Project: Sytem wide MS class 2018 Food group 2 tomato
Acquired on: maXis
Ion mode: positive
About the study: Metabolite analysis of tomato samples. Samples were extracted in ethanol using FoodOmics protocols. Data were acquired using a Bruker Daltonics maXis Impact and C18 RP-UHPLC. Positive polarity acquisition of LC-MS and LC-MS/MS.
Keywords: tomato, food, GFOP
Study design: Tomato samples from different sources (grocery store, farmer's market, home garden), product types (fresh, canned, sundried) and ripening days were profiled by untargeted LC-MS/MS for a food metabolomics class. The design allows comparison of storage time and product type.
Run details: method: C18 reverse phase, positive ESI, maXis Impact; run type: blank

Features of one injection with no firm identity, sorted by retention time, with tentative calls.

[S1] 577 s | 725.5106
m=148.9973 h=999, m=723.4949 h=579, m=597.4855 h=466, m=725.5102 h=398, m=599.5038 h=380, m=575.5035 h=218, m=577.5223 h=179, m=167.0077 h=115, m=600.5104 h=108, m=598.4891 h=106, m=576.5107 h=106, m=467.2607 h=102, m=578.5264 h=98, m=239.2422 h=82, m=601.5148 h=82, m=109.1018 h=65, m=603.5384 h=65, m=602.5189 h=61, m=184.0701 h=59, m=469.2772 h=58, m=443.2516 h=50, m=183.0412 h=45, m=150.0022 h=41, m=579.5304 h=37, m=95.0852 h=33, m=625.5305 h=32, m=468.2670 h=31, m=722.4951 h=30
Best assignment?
Likely formula C39H75O8P ([M+Na]+, ion C39H75NaO8P+). Class: Glycerophospholipids. (p = 0.97).
Chance of each structure for C39H75O8P [M+Na]+: 30% 1-palmitoyl-2-oleoyl-glycero-3-phosphoethanol, CCCCCCCCC=CCCCCCCCC(=O)OC(COC(=O)CCCCCCCCCCCCCCC)COP(=O)(O)OCC | 11% CCCCCCCCC=CCCCCCCCC(=O)OCC(COP(=O)(O)OCC)OC(=O)CCCCCCCCCCCCCCC | 59% not listed

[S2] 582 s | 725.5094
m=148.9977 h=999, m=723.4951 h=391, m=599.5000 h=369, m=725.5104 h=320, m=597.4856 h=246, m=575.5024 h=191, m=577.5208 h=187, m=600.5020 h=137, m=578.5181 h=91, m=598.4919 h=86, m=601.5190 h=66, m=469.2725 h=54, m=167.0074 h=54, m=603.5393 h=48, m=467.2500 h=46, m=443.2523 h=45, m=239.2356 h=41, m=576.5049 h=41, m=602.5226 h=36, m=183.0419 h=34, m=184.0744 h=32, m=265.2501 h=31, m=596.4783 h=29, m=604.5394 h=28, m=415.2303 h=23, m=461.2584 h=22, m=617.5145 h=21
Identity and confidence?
Likely formula C39H75O8P ([M+Na]+, ion C39H75NaO8P+). Class: Glycerophospholipids. (p = 0.98).
Chance of each structure for C39H75O8P [M+Na]+: 30% 1-palmitoyl-2-oleoyl-glycero-3-phosphoethanol, CCCCCCCCC=CCCCCCCCC(=O)OC(COC(=O)CCCCCCCCCCCCCCC)COP(=O)(O)OCC | 11% CCCCCCCCC=CCCCCCCCC(=O)OCC(COP(=O)(O)OCC)OC(=O)CCCCCCCCCCCCCCC | 59% not listed

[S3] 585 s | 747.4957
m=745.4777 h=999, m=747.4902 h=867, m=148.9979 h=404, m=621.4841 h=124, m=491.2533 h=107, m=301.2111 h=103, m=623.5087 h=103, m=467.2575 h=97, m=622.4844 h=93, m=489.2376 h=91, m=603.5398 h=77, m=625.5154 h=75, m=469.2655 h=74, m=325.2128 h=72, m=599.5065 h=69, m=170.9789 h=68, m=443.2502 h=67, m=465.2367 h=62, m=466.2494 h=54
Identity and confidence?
Composition C41H73NaO8P+; not identified further.

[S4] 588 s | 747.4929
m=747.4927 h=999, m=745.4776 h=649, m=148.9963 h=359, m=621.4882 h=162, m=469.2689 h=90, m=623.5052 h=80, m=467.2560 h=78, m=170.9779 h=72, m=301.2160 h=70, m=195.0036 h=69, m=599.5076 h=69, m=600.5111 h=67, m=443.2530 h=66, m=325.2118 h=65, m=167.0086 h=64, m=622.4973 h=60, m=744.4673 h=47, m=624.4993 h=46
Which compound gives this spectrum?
Composition C41H73NaO8P+; not identified further.

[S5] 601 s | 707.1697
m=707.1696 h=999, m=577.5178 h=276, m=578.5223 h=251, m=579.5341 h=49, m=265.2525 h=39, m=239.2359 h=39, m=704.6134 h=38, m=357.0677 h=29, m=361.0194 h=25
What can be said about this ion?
Reads as siloxane background ion. This scan alone may not settle the call. (p = 0.93)

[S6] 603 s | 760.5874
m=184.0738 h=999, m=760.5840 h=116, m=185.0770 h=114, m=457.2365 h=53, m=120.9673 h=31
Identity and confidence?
Likely formula C42H82NO8P ([M+H]+, ion C42H83NO8P+). Class: Glycerophospholipids. (p = 0.93)

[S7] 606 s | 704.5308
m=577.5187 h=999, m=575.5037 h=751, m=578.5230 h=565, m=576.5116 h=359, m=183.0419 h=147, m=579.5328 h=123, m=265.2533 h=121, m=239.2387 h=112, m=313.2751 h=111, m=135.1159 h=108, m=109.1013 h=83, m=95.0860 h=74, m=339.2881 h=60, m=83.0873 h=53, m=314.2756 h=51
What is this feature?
Fragments with one fitting formula: 109.1013 C8H13+, 95.0860 C7H11+.

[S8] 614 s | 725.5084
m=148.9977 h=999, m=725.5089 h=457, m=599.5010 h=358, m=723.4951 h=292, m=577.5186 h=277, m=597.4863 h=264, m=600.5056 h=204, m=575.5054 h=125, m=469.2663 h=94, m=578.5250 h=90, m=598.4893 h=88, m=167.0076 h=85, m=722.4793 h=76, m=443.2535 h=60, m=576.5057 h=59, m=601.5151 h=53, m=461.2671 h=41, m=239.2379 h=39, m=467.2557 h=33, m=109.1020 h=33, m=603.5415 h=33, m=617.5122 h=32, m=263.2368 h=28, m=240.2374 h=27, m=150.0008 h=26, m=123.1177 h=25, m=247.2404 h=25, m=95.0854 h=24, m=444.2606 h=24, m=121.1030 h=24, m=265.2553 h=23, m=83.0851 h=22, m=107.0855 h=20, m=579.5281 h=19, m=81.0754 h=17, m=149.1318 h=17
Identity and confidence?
Likely formula C39H75O8P ([M+Na]+, ion C39H75NaO8P+). Class: Glycerophospholipids. (p = 0.97).
Chance of each structure for C39H75O8P [M+Na]+: 30% 1-palmitoyl-2-oleoyl-glycero-3-phosphoethanol, CCCCCCCCC=CCCCCCCCC(=O)OC(COC(=O)CCCCCCCCCCCCCCC)COP(=O)(O)OCC | 11% CCCCCCCCC=CCCCCCCCC(=O)OCC(COP(=O)(O)OCC)OC(=O)CCCCCCCCCCCCCCC | 59% not listed
